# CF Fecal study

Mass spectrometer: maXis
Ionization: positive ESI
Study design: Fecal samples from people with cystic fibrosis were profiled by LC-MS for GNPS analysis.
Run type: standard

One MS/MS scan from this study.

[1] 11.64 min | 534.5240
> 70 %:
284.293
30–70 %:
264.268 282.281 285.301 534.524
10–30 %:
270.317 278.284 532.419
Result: Best ion formula, uncertain: C35H68NO2+.
Fragment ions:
534.524 C35H68NO2+ (precursor)
282.281 C18H36NO+
278.284 C19H36N+
270.317 C18H40N+
264.268 C18H34N+
